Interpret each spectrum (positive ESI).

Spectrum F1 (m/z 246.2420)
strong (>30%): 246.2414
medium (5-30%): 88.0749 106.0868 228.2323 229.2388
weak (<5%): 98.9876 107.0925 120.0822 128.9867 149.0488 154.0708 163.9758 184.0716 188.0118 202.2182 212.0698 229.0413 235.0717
Ion formula C14H32NO2+; adduct and structure open. This scan alone may not settle the call. (p = 0.96). Observed at 218 s.
Assigned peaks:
m/z 228.2323 C14H30NO+ loss of H2O
m/z 246.2414 C14H32NO2+ precursor

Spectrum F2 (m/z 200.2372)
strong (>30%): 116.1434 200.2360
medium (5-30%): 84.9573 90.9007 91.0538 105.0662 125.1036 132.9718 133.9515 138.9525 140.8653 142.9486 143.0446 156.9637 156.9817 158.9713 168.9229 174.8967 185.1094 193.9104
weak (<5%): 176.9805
Tentative composition C13H30N+. Observed at 230 s.

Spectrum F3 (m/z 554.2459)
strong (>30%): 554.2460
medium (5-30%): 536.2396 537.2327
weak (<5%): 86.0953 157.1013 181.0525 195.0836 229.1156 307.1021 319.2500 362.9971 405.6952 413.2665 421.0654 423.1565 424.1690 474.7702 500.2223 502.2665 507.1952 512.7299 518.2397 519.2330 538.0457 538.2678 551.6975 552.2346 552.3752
Small ions: 157.1013 C12H13+, 86.0953 C5H12N+. Observed at 239 s.

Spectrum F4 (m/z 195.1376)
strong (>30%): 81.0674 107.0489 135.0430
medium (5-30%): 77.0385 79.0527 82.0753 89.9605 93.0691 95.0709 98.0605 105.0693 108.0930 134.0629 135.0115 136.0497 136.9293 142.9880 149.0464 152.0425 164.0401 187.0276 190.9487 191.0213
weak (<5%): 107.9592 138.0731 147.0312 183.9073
C12H19O2+; most likely C12H18O2 as [M+H]+. No structure assigned. Some main peaks are unassigned, so the spectrum may be mixed. Observed at 244 s.

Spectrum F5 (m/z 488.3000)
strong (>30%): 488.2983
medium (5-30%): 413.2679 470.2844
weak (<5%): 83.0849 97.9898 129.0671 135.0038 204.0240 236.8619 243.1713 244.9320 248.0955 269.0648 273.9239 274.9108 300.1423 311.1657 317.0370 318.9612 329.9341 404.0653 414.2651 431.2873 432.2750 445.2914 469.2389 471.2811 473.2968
Ion formula C26H43NNaO6+; adduct and structure open. This scan alone may not settle the call. Observed at 253 s.

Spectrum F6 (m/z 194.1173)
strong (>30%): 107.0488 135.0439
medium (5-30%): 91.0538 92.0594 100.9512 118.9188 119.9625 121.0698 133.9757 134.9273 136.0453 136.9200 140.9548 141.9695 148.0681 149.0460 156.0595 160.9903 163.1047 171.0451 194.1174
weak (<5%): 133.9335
Ion formula C11H16NO2+; adduct and structure open. This scan alone may not settle the call. (p = 0.98). Observed at 258 s.
Structure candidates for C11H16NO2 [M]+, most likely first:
(4-carboxyphenyl)methyl-trimethylazanium, C[N+](C)(C)Cc1ccc(C(=O)O)cc1 0.24
not listed 0.76
Assigned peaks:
m/z 91.0538 C7H7+ loss of C4H9NO2
m/z 107.0488 C7H7O+ loss of C4H9NO
m/z 135.0439 C8H7O2+ loss of C3H9N
m/z 194.1174 C11H16NO2+ precursor

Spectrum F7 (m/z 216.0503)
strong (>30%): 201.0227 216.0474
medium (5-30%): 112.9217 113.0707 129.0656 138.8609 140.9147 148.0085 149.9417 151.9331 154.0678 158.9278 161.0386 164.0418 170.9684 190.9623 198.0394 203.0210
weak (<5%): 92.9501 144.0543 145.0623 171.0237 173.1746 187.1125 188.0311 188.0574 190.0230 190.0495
Precursor loses H2O to 198.0394. Small ions: 144.0543 C8H6N3+. Observed at 260 s.

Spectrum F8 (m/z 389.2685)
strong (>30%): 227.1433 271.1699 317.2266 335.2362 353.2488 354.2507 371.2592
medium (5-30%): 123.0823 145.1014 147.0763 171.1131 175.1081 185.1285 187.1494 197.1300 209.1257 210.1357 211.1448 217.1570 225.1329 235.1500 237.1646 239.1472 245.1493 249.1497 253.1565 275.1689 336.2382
Ion formula C24H37O4+; adduct and structure open. Observed at 265 s.

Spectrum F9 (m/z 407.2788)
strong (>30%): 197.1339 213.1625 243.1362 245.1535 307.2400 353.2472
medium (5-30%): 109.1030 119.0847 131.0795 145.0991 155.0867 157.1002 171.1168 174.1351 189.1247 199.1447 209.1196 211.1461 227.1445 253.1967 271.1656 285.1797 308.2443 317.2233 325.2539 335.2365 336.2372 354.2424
Ion formula C24H39O5+; adduct and structure open. This scan alone may not settle the call. Observed at 267 s.

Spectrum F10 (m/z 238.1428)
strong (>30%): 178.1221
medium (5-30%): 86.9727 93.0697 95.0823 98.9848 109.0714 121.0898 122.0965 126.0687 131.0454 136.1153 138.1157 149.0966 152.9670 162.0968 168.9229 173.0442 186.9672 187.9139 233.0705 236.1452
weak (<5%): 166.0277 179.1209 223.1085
C13H20NO3+; most likely C13H19NO3 as [M+H]+. No structure assigned. This scan alone may not settle the call. (p = 0.83). Observed at 268 s.
Assigned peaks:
m/z 93.0697 C7H9+ loss of C6H11NO3
m/z 122.0965 C8H12N+ loss of C5H8O3
m/z 178.1221 C11H16NO+ loss of C2H4O2

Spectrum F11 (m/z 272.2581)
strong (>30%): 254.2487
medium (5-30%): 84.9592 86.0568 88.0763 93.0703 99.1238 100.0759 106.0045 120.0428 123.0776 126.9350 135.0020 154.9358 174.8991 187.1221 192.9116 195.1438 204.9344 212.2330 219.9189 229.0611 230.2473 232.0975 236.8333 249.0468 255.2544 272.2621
Ion formula C16H34NO2+; adduct and structure open. Observed at 272 s.

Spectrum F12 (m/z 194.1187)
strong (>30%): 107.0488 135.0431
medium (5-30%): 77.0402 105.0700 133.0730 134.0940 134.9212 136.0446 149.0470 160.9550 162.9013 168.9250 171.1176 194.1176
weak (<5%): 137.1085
Ion formula C11H16NO2+; adduct and structure open. This scan alone may not settle the call. (p = 0.98). Observed at 282 s.
Assigned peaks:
m/z 105.0700 C8H9+ loss of C3H7NO2
m/z 107.0488 C7H7O+ loss of C4H9NO
m/z 135.0431 C8H7O2+ loss of C3H9N
m/z 194.1176 C11H16NO2+ precursor

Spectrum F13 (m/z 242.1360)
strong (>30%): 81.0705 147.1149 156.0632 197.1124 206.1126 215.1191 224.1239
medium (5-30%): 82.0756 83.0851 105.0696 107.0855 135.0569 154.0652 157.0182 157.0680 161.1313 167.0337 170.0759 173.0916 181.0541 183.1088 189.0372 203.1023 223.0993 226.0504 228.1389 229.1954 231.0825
Precursor loses H2O to 224.1239. Small ions: 83.0851 C6H11+. Observed at 295 s.

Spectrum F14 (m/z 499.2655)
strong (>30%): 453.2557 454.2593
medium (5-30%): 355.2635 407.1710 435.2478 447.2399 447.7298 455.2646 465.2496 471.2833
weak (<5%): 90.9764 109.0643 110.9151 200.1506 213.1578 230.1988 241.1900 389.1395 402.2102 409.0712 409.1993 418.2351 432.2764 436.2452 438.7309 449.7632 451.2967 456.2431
Tentative composition C27H40NaO7+. This scan alone may not settle the call. Observed at 295 s.

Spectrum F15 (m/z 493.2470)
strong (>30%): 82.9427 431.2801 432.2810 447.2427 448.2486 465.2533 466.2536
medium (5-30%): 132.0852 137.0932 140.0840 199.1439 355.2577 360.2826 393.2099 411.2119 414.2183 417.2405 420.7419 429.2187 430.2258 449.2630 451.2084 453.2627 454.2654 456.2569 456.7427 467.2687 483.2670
Tentative composition C27H33N4O5+. This scan alone may not settle the call. Some main peaks are unassigned, so the spectrum may be mixed. Observed at 296 s.

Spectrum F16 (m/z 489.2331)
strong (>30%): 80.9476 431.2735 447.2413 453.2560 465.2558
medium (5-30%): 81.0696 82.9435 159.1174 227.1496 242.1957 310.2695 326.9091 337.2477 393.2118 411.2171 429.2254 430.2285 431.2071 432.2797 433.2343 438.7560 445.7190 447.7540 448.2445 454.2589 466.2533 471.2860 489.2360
Precursor loses HCl to 453.2560. Small ions: 81.0696 C6H9+. Observed at 297 s.

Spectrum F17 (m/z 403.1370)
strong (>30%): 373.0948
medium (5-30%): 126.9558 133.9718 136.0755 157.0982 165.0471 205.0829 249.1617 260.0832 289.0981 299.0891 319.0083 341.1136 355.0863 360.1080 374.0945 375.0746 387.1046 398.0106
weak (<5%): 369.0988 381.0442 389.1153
Ion formula C21H23O8+; adduct and structure open. This scan alone may not settle the call. Observed at 297 s.

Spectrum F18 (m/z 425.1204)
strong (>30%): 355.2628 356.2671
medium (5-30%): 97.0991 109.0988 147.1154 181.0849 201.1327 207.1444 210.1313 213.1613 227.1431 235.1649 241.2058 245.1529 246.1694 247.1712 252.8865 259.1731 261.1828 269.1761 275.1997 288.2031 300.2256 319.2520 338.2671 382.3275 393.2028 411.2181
Tentative composition C21H22NaO8+. This scan alone may not settle the call. Some main peaks are unassigned, so the spectrum may be mixed. Observed at 297 s.

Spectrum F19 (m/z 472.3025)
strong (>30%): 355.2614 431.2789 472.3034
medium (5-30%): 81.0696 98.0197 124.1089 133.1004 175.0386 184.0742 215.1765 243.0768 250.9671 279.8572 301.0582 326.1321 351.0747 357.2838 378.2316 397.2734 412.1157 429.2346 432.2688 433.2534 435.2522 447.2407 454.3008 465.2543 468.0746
Likely glycodeoxycholic acid, CC(CCC(=O)NCC(=O)O)C1CCC2C3CCC4CC(O)CCC4(C)C3CC(O)C12C or a close isomer (C26H43NO5, [M+Na]+). This scan alone may not settle the call. (p = 0.79). Observed at 298 s.
Structure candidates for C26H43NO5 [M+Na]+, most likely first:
glycodeoxycholic acid, CC(CCC(=O)NCC(=O)O)C1CCC2C3CCC4CC(O)CCC4(C)C3CC(O)C12C 0.28
Glycohyodeoxycholic acid, CC(CCC(=O)NCC(=O)O)C1CCC2C3CC(O)C4CC(O)CCC4(C)C3CCC12C 0.04
CC(CCC(=O)O)C1CCC2C3CCC4CC(OC(=O)CN)CCC4(C)C3CC(O)C12C 0.04
not listed 0.64
Assigned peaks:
m/z 81.0696 C6H9+
m/z 124.1089 C6H15NNa+
m/z 133.1004 C10H13+
m/z 175.0386 C10H7O3+
m/z 184.0742 C12H10NO+
m/z 397.2734 C26H37O3+ loss of H6NNaO2
m/z 431.2789 C26H39O5+ loss of H4NNa
m/z 432.2688 C23H39NNaO5+ loss of C3H4
m/z 472.3034 C26H43NNaO5+ precursor

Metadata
Sample origin: Cutibacterium acnes
MS platform: maXis
Study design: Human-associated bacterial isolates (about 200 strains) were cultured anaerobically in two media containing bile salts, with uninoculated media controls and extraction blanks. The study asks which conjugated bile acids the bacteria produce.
Time: 72 h anaerobic incubation
Method: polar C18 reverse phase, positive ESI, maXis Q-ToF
Extract: methanol
Medium: fecal culture medium with bile salts
Material: bacterial culture
Strain: Propionibacterium acnes HL050PA1
Data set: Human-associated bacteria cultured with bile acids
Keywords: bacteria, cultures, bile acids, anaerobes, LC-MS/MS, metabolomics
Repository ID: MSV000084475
